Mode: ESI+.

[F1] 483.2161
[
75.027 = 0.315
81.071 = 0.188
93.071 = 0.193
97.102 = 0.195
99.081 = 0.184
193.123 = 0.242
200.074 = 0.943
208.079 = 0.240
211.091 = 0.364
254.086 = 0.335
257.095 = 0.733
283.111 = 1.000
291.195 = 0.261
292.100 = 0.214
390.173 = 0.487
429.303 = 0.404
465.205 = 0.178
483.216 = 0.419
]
Low-mass fragments fit 99.081 C6H11O+, 97.102 C7H13+, 93.071 C7H9+, 81.071 C6H9+. RT 5.0 min.

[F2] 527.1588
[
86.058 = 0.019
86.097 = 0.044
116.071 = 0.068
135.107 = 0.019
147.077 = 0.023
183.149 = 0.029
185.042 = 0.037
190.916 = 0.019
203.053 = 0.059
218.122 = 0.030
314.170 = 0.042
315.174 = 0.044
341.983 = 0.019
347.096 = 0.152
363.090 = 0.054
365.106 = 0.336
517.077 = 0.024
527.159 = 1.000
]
Precursor loses C6H12O6 to 347.096. Low-mass fragments fit 147.077 C5H11N2O3+, 116.071 C5H10NO2+, 86.097 C5H12N+. Candidate ion formulas, none certain: C25H27N4O7S+, score 0.08. RT 0.4 min.

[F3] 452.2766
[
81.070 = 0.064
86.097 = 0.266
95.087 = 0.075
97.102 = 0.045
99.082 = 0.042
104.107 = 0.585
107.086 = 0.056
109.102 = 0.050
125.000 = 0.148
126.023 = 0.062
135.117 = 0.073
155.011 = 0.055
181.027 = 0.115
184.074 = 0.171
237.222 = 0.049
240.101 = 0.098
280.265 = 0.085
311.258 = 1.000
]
Ion formula C21H43NO7P+; adduct and structure open. RT 5.7 min.
Fragment ions: m/z 81.070 C6H9+ | m/z 86.097 C5H12N+ | m/z 95.087 C7H11+ | m/z 97.102 C7H13+ | m/z 104.107 C5H14NO+ | m/z 107.086 C8H11+ | m/z 109.102 C8H13+ | m/z 125.000 C2H6O4P+ | m/z 135.117 C10H15+ | m/z 155.011 C3H8O5P+ | m/z 181.027 C5H10O5P+ | m/z 184.074 C5H15NO4P+ | m/z 237.222 C16H29O+ | m/z 240.101 C8H19NO5P+ | m/z 280.265 C18H34NO+ (C3H9O6P lost)

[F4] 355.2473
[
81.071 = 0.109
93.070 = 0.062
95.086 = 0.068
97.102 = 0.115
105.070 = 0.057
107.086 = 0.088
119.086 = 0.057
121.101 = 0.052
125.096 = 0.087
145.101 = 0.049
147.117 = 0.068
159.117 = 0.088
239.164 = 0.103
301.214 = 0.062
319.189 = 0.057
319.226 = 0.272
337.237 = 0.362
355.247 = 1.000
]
Tentative composition C20H35O5+. RT 4.9 min.
Fragment ions: m/z 81.071 C6H9+ | m/z 93.070 C7H9+ | m/z 95.086 C7H11+ | m/z 97.102 C7H13+ | m/z 105.070 C8H9+ | m/z 107.086 C8H11+ | m/z 119.086 C9H11+ | m/z 125.096 C8H13O+ | m/z 145.101 C11H13+ | m/z 147.117 C11H15+ | m/z 159.117 C12H15+ (C8H20O5 lost) | m/z 239.164 C14H23O3+ (C6H12O2 lost) | m/z 355.247 precursor

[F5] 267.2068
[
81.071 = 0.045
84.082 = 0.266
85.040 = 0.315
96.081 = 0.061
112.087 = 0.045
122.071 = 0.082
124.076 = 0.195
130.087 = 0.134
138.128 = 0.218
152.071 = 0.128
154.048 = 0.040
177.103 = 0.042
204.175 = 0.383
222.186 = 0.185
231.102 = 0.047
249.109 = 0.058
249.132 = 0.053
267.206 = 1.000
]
Precursor loses CH3NO to 222.186. Candidate ion formulas, none certain: C15H27N2O2+, score 0.61. Assuming C15H27N2O2+: fragments: 222.186 C14H24NO+, 204.175 C14H22N+, 152.071 C8H10NO2+, 138.128 C9H16N+, 130.087 C6H12NO2+, 124.076 C7H10NO+, 96.081 C6H10N+, 85.040 C3H5N2O+, 84.082 C5H10N+, 81.071 C6H9+. RT 0.4 min.

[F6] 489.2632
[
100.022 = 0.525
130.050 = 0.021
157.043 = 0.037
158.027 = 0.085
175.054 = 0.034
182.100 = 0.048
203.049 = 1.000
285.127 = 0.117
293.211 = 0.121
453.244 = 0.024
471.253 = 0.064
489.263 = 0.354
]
Candidate ion formulas, none certain: C23H41N2O7S+, score 0.38. RT 4.5 min.

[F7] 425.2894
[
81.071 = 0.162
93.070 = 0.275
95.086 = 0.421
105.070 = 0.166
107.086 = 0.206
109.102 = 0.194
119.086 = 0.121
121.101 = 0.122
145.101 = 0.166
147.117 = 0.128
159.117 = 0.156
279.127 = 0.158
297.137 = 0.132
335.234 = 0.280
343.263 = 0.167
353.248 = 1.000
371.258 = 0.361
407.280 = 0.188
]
Likely formula C24H40O6 ([M+H]+, ion C24H41O6+). Likely class: Steroids and steroid derivatives. RT 5.3 min.
Candidates for C24H40O6 [M+H]+, with the chance of each: CC(CCC(=O)O)C1CCC2C3C(O)C(O)C4CC(O)CCC4(C)C3CC(O)C12C, p=0.25 | CC(CCC(=O)O)C1CCC2C3C(O)C(O)C4CC(O)C(O)CC4(C)C3CCC12C, p=0.07 | CC(CCC(=O)O)C1(O)CCC2C3C(O)CC4(O)CC(O)CCC4(C)C3CCC21C, p=0.05 | CC(CC(O)C(=O)O)C1CCC2C3C(O)C(O)C4CC(O)CCC4(C)C3CCC12C (in silico), p=0.04 | not listed, p=0.59
Fragment ions: m/z 81.071 C6H9+ | m/z 93.070 C7H9+ | m/z 95.086 C7H11+ | m/z 105.070 C8H9+ | m/z 107.086 C8H11+ | m/z 109.102 C8H13+ | m/z 119.086 C9H11+ | m/z 145.101 C11H13+ | m/z 147.117 C11H15+ | m/z 159.117 C12H15+ | m/z 343.263 C23H35O2+ (CH6O4 lost) | m/z 407.280 C24H39O5+ (H2O lost)

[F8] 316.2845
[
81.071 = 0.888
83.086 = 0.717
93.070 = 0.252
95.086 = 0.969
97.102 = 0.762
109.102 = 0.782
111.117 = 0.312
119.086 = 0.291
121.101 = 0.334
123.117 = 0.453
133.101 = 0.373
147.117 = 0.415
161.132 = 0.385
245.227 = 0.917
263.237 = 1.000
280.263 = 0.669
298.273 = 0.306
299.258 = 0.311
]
[M+NH4]+ of C18H34O3; best candidate, uncertain: FA 18:1+1O, CCCCCCCCC1OC1CCCCCCCC(=O)O. RT 5.4 min.
Candidates for C18H34O3 [M+NH4]+, with the chance of each: FA 18:1+1O, CCCCCCCCC1OC1CCCCCCCC(=O)O, p=0.51 | not listed, p=0.49
Fragment ions: m/z 81.071 C6H9+ | m/z 83.086 C6H11+ | m/z 93.070 C7H9+ | m/z 95.086 C7H11+ | m/z 97.102 C7H13+ | m/z 109.102 C8H13+ | m/z 111.117 C8H15+ | m/z 119.086 C9H11+ (C9H27NO3 lost) | m/z 123.117 C9H15+ (C9H23NO3 lost) | m/z 133.101 C10H13+ (C8H25NO3 lost) | m/z 147.117 C11H15+ (C7H23NO3 lost) | m/z 161.132 C12H17+ (C6H21NO3 lost) | m/z 245.227 C18H29+ (H9NO3 lost) | m/z 263.237 C18H31O+ (2 H2O + NH3 lost)

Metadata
Sample origin: Mus musculus
Acquired on: Q Exactive
Run details: health: healthy; extract: methanol-water (4:1); treatment: iron-supplemented diet (0.6% Fe); time: day 4; method: C18 reverse phase, ESI positive, Q Exactive, microflow; material: feces; diet phase: returned to normal diet
Title: 09182020 Mouse diet study microflow
